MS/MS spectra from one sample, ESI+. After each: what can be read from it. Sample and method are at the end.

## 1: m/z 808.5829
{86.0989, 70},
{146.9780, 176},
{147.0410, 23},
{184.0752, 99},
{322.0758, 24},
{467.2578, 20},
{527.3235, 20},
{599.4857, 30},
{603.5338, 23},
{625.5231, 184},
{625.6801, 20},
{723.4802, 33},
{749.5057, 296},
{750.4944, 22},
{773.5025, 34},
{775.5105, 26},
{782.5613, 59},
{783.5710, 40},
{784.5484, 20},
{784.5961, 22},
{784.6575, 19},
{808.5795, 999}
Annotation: Likely the lipid PC 36:2 (C44H84NO8P, [M+Na]+). Observed at 5.7 min.

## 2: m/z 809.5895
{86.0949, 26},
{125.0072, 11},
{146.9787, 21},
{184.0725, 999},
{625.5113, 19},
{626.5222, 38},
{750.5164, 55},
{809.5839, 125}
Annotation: Tentative composition C44H84NNaO8P+. What was isolated is the M+1 isotope of that ion. Estimated probability 0.64. Observed at 5.7 min.

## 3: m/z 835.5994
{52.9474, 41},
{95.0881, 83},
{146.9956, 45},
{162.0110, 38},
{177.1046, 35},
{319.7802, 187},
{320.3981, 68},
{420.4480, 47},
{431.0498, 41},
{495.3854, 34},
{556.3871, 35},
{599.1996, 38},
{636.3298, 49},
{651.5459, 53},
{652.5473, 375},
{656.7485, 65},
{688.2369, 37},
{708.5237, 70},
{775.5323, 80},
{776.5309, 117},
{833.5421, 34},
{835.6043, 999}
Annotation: Tentative composition C46H86NNaO8P+. What was isolated is the M+1 isotope of that ion. Observed at 5.8 min.

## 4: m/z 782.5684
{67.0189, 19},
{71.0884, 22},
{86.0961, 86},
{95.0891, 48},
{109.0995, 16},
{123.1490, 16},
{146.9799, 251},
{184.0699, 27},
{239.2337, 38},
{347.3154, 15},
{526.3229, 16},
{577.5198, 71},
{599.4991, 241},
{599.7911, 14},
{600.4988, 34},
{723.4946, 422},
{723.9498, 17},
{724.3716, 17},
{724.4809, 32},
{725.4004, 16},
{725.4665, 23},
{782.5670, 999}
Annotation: Tentative composition C42H82NNaO8P+. The call may need more than this one scan. Observed at 5.6 min.

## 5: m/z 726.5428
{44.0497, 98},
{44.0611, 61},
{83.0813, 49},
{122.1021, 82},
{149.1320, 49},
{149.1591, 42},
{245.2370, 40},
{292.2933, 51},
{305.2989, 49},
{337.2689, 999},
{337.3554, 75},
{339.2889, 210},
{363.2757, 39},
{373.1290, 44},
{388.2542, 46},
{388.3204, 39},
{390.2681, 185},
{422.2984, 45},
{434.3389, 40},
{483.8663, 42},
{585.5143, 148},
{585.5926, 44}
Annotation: Ion formula C41H77NO7P+; adduct and structure open. Observed at 5.7 min.

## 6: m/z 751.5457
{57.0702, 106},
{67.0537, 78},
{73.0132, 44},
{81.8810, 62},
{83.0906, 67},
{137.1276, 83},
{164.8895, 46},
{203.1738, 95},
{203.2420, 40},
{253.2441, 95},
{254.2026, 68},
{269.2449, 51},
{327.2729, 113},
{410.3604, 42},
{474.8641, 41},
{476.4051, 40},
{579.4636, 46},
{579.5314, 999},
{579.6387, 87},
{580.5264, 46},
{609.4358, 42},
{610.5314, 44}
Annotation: Ion formula C43H77NO7P+; adduct and structure open. Class: Glycerophospholipids. What was isolated is the M+1 isotope of that ion. Estimated probability 0.92. Observed at 5.7 min.

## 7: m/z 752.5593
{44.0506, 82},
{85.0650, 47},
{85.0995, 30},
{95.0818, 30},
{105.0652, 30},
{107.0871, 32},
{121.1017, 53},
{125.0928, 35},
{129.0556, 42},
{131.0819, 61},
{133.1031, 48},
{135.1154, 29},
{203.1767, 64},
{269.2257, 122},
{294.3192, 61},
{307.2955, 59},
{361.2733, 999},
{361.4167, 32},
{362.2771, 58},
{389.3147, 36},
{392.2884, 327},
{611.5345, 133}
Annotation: C43H79NO7P+; most likely C43H78NO7P as [M+H]+. No structure assigned. Class: Glycerophospholipids. A better scan would help confirm this. Estimated probability 0.86. Observed at 6.1 min.
Annotated peaks: 85.0650 C5H9O+ | 269.2257 C20H29+ | 361.2733 C26H35N+• | 611.5345 C41H71O3+

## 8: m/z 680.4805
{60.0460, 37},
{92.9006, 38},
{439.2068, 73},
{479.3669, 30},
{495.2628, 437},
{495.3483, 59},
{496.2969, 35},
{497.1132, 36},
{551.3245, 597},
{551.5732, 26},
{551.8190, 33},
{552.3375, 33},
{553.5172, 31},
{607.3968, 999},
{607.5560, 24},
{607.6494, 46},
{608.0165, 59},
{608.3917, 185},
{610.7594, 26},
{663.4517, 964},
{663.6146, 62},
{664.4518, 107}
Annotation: Tentative composition C42H67NO4P+. Class: Organic phosphoric acids and derivatives. Estimated probability 0.86. Observed at 6.0 min.
Annotated peaks: 495.2628 C30H40O4P+ | 551.3245 C34H48O4P+ | 663.4517 C42H64O4P+

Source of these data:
Run details: run type: pooled QC; method: Q-TOF LC-MS/MS positive mode
Project: Metabolomics Workbench ST000330 - GNPS - Effects of Zinc on GI tract metabolites (Part 1: Esophagus)
Keywords: Metabolomics Workbench, ST000330, Metabolomics
Repository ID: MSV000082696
